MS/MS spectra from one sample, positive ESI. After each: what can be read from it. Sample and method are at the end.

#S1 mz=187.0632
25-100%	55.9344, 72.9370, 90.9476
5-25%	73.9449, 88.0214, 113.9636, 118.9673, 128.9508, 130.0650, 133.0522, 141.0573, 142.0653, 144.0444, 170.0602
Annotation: Precursor loses CH2O2 to 141.0573. Low-mass fragments fit 142.0653 C10H8N+, 130.0650 C9H8N+. Formula: undetermined. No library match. Retention 5.8 min.

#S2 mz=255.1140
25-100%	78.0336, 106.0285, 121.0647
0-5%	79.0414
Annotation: [M+H-H2O]+ of C15H16N2O3; best candidate, uncertain: COc1ccc(C(O)CNC(=O)c2cccnc2)cc1. Confidence 0.51. Retention 5.9 min.
Annotated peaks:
- 121.0647 C8H9O+ loss of C7H6N2O
- 106.0285 C6H4NO+ loss of C9H11NO
- 78.0336 C5H4N+ loss of C10H11NO2
Ranked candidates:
- COc1ccc(C(O)CNC(=O)c2cccnc2)cc1 as [M+H-H2O]+ (0.51)
- N-[(Z)-2-(4-methoxyphenyl)ethenyl]pyridine-3-carboxamide, COc1ccc(C=CNC(=O)c2cccnc2)cc1 as [M+H]+ (0.07)
- something else (0.42)

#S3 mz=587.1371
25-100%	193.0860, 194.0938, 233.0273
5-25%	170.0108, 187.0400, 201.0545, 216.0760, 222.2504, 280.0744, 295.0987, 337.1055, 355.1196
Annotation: Tentative composition C26H28NaO14+. Confidence 0.79. Retention 6.0 min.
Annotated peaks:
- 337.1055 C20H17O5+
- 233.0273 C6H10NaO8+
- 201.0545 C12H9O3+
- 194.0938 C11H14O3+•
- 193.0860 C11H13O3+

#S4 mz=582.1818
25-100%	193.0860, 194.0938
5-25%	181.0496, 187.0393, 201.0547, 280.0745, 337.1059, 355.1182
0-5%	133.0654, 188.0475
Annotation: Tentative composition C26H32NO14+. Confidence 0.61. Retention 6.0 min.
Annotated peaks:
- 355.1182 C20H19O6+
- 337.1059 C20H17O5+
- 201.0547 C12H9O3+
- 194.0938 C11H14O3+•
- 193.0860 C11H13O3+
- 187.0393 C11H7O3+
- 181.0496 C9H9O4+
- 133.0654 C9H9O+

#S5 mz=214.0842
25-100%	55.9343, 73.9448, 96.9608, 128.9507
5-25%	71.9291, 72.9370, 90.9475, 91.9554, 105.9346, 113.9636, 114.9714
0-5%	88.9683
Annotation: Ion formula C11H13NNaO2+; adduct and structure open. This ion alone may not settle the call. Much of the strong signal is not assigned to this ion. Retention 6.0 min.

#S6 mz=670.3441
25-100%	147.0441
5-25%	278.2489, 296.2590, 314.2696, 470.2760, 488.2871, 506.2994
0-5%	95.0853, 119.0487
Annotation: Tentative composition C33H52NO13+. Confidence 0.70. Retention 6.0 min.
Annotated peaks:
- 314.2696 C18H36NO3+
- 296.2590 C18H34NO2+
- 147.0441 C9H7O2+
- 119.0487 C8H7O+
- 95.0853 C7H11+

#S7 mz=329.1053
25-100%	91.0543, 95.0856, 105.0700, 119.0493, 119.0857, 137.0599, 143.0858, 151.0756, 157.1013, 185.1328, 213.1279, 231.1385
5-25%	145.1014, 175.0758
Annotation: Ion C15H21O6S+, likely [M+H]+ of C15H20O6S; structure open. Confidence 0.84. Retention 6.3 min.
Annotated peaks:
- 231.1385 C15H19O2+ loss of H2O4S
- 185.1328 C14H17+ loss of CH4O6S
- 175.0758 C11H11O2+ loss of C4H10O4S
- 157.1013 C12H13+ loss of C3H8O6S
- 151.0756 C9H11O2+ loss of C6H10O4S
- 145.1014 C11H13+ loss of C4H8O6S
- 143.0858 C11H11+ loss of C4H10O6S
- 137.0599 C8H9O2+ loss of C7H12O4S
- 119.0857 C9H11+
- 119.0493 C8H7O+
- 105.0700 C8H9+
- 95.0856 C7H11+
- 91.0543 C7H7+

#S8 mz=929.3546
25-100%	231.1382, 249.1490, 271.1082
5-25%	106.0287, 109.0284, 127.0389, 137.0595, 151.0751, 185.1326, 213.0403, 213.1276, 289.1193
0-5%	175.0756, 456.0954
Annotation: Low-mass fragments fit 127.0389 C6H7O3+, 109.0284 C6H5O2+. Formula: undetermined. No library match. Retention 6.4 min.

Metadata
Sample origin: Piper
Acquired on: Orbitrap ID-X
Preparation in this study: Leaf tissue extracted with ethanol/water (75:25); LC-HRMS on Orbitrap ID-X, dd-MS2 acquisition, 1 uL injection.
Material: leaf
Extract: ethanol/water 75:25
Method: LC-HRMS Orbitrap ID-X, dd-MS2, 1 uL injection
Title: Piper Plants LC-HRMS Screening
